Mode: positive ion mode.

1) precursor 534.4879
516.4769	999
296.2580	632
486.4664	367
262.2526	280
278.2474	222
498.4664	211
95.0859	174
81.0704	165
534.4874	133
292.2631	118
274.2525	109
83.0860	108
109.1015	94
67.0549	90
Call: Tentative composition C34H64NO3+. RT = 19.9 min

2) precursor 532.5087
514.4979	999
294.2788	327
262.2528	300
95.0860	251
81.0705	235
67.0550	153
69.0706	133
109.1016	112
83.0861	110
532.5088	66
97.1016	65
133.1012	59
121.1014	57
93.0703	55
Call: The ion is C35H66NO2+. RT = 19.9 min

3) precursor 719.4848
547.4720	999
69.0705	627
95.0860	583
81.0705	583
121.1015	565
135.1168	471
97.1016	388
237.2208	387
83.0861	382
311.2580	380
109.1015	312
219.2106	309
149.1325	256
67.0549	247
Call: Tentative composition C38H72O10P+. RT = 19.9 min.
Peak formulas, by exact mass: 547.4720 C35H63O4+; 311.2580 C19H35O3+; 219.2106 C16H27+; 149.1325 C11H17+; 135.1168 C10H15+; 121.1015 C9H13+; 109.1015 C8H13+; 97.1016 C7H13+; 95.0860 C7H11+; 83.0861 C6H11+; 81.0705 C6H9+; 69.0705 C5H9+; 67.0549 C5H7+

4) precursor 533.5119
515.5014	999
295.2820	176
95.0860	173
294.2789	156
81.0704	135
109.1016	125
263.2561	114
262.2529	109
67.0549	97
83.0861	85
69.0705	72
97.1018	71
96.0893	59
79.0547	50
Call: The ion is C35H66NO2+. The selected precursor is its M+1 isotope peak. RT = 19.9 min

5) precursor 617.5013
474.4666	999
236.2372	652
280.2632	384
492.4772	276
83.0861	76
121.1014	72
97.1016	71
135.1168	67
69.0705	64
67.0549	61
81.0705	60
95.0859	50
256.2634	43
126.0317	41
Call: C34H70N2O5P+; most likely C34H69N2O5P as [M+H]+. No structure assigned. RT = 20.0 min

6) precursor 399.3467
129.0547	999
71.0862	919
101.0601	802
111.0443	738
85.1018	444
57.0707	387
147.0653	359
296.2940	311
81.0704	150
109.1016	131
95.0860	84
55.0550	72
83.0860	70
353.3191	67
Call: C24H47O4+; most likely C24H46O4 as [M+H]+. No structure assigned. Likely class: Fatty Acyls. Estimated probability 0.98. RT = 20.0 min.
Peak formulas, by exact mass: 147.0653 C6H11O4+; 129.0547 C6H9O3+; 111.0443 C6H7O2+; 109.1016 C8H13+; 101.0601 C5H9O2+; 95.0860 C7H11+; 85.1018 C6H13+; 83.0860 C6H11+; 81.0704 C6H9+; 71.0862 C5H11+; 57.0707 C4H9+; 55.0550 C4H7+
Chance of each structure for C24H46O4 [M+H]+: bis(7-methyloctyl) hexanedioate, CC(C)CCCCCCOC(=O)CCCCC(=O)OCCCCCCC(C)C: 16%; dinonyl hexanedioate, CCCCCCCCCOC(=O)CCCCC(=O)OCCCCCCCCC: 3%; other: 81%

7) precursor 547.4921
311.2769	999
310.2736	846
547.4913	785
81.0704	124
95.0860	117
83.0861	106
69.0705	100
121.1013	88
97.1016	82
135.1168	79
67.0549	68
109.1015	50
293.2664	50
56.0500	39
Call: By mass alone: 135.1168 C10H15+, 121.1013 C9H13+, 97.1016 C7H13+, 95.0860 C7H11+, 83.0861 C6H11+, 81.0704 C6H9+, 69.0705 C5H9+, 67.0549 C5H7+. RT = 20.1 min

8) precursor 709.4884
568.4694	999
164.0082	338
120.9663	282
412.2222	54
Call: The ion is C37H71N2NaO7P+. RT = 20.1 min

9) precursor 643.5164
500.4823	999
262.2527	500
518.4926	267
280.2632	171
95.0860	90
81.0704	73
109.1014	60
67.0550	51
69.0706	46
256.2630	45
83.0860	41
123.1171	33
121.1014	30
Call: C36H72N2O5P+; most likely C36H71N2O5P as [M+H]+. No structure assigned. RT = 20.1 min

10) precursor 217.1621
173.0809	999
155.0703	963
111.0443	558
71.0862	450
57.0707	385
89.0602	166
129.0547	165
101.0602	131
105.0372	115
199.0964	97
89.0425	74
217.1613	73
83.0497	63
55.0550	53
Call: By mass alone: 71.0862 C5H11+. RT = 20.2 min

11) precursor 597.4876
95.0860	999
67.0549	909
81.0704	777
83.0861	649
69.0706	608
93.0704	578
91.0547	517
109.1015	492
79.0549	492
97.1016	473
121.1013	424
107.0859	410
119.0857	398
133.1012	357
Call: Tentative composition C39H65O4+. RT = 20.2 min.
Peak formulas, by exact mass: 133.1012 C10H13+; 121.1013 C9H13+; 119.0857 C9H11+; 109.1015 C8H13+; 107.0859 C8H11+; 97.1016 C7H13+; 95.0860 C7H11+; 93.0704 C7H9+; 91.0547 C7H7+; 83.0861 C6H11+; 81.0704 C6H9+; 79.0549 C6H7+; 69.0706 C5H9+; 67.0549 C5H7+

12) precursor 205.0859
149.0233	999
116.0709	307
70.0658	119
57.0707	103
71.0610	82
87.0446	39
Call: Mass differences fit C4H8 to 149.0233. By mass alone: 149.0233 C8H5O3+, 71.0610 C3H7N2+, 70.0658 C4H8N+. RT = 20.2 min

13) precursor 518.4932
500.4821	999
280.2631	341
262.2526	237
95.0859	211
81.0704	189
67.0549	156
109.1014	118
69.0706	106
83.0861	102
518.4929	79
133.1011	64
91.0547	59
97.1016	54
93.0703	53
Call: The ion is C34H64NO2+. RT = 20.2 min

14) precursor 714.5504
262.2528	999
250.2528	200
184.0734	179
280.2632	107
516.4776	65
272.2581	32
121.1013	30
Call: Likely the lipid HexCer 34:2;O3 (C40H75NO9, [M+H]+). Estimated probability 0.72. RT = 20.2 min.
Peak formulas, by exact mass: 516.4776 C34H62NO2+; 262.2528 C18H32N+; 250.2528 C17H32N+; 184.0734 C9H12O4+•

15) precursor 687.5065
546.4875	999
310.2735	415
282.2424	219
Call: Tentative composition C37H72N2O7P+. RT = 20.3 min

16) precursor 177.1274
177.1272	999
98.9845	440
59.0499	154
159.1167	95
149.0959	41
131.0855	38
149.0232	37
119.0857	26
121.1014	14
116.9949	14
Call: The ion is C12H17O+. RT = 20.3 min

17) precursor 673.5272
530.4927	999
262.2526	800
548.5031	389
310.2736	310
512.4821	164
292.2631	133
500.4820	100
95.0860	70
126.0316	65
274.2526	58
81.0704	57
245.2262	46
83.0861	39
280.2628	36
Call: Tentative composition C37H74N2O6P+. RT = 20.3 min

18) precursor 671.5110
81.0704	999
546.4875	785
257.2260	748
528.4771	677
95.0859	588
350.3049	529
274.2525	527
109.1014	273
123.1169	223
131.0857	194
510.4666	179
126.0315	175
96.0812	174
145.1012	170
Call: By mass alone: 145.1012 C11H13+, 131.0857 C10H11+, 123.1169 C9H15+, 109.1014 C8H13+, 96.0812 C6H10N+, 95.0859 C7H11+, 81.0704 C6H9+. RT = 20.3 min

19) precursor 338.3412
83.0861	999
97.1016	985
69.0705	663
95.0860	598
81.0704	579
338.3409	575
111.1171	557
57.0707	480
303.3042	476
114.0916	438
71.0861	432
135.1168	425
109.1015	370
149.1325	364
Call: C22H44NO+; most likely C22H43NO as [M+H]+. No structure assigned. Likely class: Fatty Acyls. Estimated probability 0.95. RT = 20.3 min.
Peak formulas, by exact mass: 338.3409 C22H44NO+ precursor; 149.1325 C11H17+; 135.1168 C10H15+; 114.0916 C6H12NO+; 111.1171 C8H15+; 109.1015 C8H13+; 97.1016 C7H13+; 95.0860 C7H11+; 83.0861 C6H11+; 81.0704 C6H9+; 71.0861 C5H11+; 69.0705 C5H9+; 57.0707 C4H9+

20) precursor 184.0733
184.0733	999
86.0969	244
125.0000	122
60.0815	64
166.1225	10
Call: The ion is C5H15NO4P+. Estimated probability 1.00. RT = 20.3 min.
Peak formulas, by exact mass: 184.0733 C5H15NO4P+ precursor; 125.0000 C2H6O4P+ (loss of C3H9N); 86.0969 C5H12N+ (loss of H3PO4); 60.0815 C3H10N+
Chance of each structure for C5H14NO4P [M]+: Phosphocholine, C[N+](C)(C)CCOP(=O)([O-])O: 49%; other: 51%

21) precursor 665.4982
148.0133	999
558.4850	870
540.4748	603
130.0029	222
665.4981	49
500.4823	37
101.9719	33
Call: Tentative composition C36H71N2NaO5P+. This ion alone may not settle the call. RT = 20.4 min

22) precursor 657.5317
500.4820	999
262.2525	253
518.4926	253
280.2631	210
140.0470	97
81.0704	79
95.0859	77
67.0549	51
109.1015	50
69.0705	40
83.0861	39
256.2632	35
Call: By mass alone: 95.0859 C7H11+, 81.0704 C6H9+, 67.0549 C5H7+. RT = 20.4 min

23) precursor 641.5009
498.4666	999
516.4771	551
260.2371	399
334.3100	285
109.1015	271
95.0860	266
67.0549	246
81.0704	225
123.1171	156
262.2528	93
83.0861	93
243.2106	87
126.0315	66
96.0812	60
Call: Tentative composition C36H70N2O5P+. This ion alone may not settle the call. RT = 20.4 min

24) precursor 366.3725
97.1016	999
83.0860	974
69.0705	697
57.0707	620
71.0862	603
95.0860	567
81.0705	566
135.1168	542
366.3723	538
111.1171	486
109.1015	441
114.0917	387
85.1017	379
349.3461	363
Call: C24H48NO+; most likely C24H47NO as [M+H]+. No structure assigned. Likely class: Fatty Acyls. Estimated probability 0.95. RT = 20.4 min.
Peak formulas, by exact mass: 366.3723 C24H48NO+ precursor; 135.1168 C10H15+; 114.0917 C6H12NO+; 111.1171 C8H15+; 109.1015 C8H13+; 97.1016 C7H13+; 95.0860 C7H11+; 85.1017 C6H13+; 83.0860 C6H11+; 81.0705 C6H9+; 71.0862 C5H11+; 69.0705 C5H9+; 57.0707 C4H9+

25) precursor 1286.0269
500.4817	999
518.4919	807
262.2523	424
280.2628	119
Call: C72H143N4O10P2+; most likely C36H71N2O5P as [2M+H]+. No structure assigned. This ion alone may not settle the call. Estimated probability 0.80. RT = 20.4 min.
Peak formulas, by exact mass: 518.4919 C29H64N3O4+

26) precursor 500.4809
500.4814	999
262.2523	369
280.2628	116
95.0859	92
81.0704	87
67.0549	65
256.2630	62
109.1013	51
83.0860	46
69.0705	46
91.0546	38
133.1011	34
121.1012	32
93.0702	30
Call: The ion is C34H62NO+. RT = 20.4 min

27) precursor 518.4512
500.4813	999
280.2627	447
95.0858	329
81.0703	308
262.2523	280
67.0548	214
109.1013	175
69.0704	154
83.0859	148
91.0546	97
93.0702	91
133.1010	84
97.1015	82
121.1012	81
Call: By mass alone: 121.1012 C9H13+, 109.1013 C8H13+, 97.1015 C7H13+, 95.0858 C7H11+, 93.0702 C7H9+, 91.0546 C7H7+, 83.0859 C6H11+, 81.0703 C6H9+, 69.0704 C5H9+, 67.0548 C5H7+. RT = 20.5 min

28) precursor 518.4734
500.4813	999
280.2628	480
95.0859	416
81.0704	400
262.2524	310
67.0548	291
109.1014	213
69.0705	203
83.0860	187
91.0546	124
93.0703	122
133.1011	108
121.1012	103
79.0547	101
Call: By mass alone: 133.1011 C10H13+, 121.1012 C9H13+, 109.1014 C8H13+, 95.0859 C7H11+, 93.0703 C7H9+, 91.0546 C7H7+, 83.0860 C6H11+, 81.0704 C6H9+, 79.0547 C6H7+, 69.0705 C5H9+, 67.0548 C5H7+. RT = 20.5 min

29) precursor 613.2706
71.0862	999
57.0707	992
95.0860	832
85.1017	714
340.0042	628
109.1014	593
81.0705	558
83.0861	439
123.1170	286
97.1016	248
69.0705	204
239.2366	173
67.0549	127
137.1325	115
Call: By mass alone: 137.1325 C10H17+, 123.1170 C9H15+, 109.1014 C8H13+, 97.1016 C7H13+, 95.0860 C7H11+, 85.1017 C6H13+, 83.0861 C6H11+, 81.0705 C6H9+, 71.0862 C5H11+, 69.0705 C5H9+. RT = 20.6 min

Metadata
Source given for the study: Bathymodiolus antarcticus|1684310
Acquired on: Q Exactive
Preparation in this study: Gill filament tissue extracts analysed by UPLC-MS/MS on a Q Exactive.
Material: gill filament
Study: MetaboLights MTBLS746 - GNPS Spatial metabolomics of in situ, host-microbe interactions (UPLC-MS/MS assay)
Keywords: GNPS Metabolomics MetaboLights
